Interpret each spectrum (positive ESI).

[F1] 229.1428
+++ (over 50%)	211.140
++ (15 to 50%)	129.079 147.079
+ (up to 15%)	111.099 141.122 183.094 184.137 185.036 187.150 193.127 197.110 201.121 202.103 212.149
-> Ion formula probably C12H21O4+. A better scan would help confirm this. Much of the strong signal is not assigned to this ion. Observed at 10.3 min.

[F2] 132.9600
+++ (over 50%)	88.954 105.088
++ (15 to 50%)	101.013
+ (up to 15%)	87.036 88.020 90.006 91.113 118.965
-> Reads as inorganic or metal-containing ion. A better scan would help confirm this. (p = 0.78). Observed at 10.3 min.

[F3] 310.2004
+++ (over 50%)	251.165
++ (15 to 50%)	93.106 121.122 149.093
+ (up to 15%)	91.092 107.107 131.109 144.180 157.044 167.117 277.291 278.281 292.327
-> C15H29NNaO4+; most likely C15H29NO4 as [M+Na]+. No structure assigned. Class: Fatty Acyls. Another ion of the same compound would help confirm this. (p = 0.72). Observed at 10.4 min.
Fragment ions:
149.093 C8H14NaO+ loss of C7H15NO3
251.165 C15H23O3+ loss of H6NNaO

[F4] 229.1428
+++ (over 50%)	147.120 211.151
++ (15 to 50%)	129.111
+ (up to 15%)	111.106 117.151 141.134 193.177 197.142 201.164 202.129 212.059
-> Ion formula C12H21O4+; adduct and structure open. A better scan would help confirm this. Much of the strong signal is not assigned to this ion. Observed at 10.4 min.

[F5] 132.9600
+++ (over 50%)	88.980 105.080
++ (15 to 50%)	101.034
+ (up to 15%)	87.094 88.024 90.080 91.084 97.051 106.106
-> Reads as inorganic or metal-containing ion. A better scan would help confirm this. (p = 0.78). Observed at 10.4 min.

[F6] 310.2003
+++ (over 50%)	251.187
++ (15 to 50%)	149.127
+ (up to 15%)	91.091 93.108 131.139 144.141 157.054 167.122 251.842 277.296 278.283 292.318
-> Ion formula probably C15H29NNaO4+. Another ion of the same compound would help confirm this. (p = 0.73). Observed at 10.4 min.

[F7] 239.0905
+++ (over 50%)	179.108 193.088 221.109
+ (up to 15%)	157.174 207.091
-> Ion formula probably C12H15O5+. A better scan would help confirm this. Observed at 10.4 min.

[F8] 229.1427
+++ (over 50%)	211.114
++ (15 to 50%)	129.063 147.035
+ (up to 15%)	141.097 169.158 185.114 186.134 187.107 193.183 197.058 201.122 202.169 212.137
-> Ion formula probably C12H21O4+. A better scan would help confirm this. Much of the strong signal is not assigned to this ion. Observed at 10.4 min.

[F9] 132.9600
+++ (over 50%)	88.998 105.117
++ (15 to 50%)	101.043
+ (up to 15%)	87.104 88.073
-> Reads as inorganic or metal-containing ion. A better scan would help confirm this. (p = 0.78). Observed at 10.4 min.

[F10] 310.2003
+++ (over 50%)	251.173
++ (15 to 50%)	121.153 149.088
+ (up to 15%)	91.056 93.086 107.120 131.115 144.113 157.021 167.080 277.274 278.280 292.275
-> Ion formula C15H29NNaO4+; adduct and structure open. Another ion of the same compound would help confirm this. Much of the strong signal is not assigned to this ion. Observed at 10.4 min.

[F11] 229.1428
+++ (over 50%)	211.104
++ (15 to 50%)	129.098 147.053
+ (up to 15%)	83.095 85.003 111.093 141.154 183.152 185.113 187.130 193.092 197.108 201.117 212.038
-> Ion formula C12H21O4+; adduct and structure open. A better scan would help confirm this. Much of the strong signal is not assigned to this ion. Observed at 10.4 min.

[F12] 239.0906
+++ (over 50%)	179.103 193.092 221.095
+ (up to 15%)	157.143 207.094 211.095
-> Ion formula probably C12H15O5+. A better scan would help confirm this. Much of the strong signal is not assigned to this ion. Observed at 10.4 min.

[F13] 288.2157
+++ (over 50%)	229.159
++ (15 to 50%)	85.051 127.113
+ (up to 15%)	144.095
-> Ion formula probably C15H30NO4+. A better scan would help confirm this. Much of the strong signal is not assigned to this ion. Observed at 10.4 min.

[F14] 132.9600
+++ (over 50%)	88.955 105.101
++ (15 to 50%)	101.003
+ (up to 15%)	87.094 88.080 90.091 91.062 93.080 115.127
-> Reads as inorganic or metal-containing ion. A better scan would help confirm this. (p = 0.78). Observed at 10.4 min.

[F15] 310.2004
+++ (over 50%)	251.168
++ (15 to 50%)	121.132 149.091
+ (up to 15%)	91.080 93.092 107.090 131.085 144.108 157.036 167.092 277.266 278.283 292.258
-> Ion formula probably C15H29NNaO4+. Another ion of the same compound would help confirm this. Much of the strong signal is not assigned to this ion. Observed at 10.4 min.

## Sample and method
Organism: Homo sapiens
Acquired on: LTQ Orbitrap Velos (Thermo Scientific)
Preparation in this study: Plasma extraction, reverse phase LC-MS on LTQ Orbitrap Velos, positive electrospray ionization, two analytical batches with pooled QC injections.
Material: maternal plasma
Data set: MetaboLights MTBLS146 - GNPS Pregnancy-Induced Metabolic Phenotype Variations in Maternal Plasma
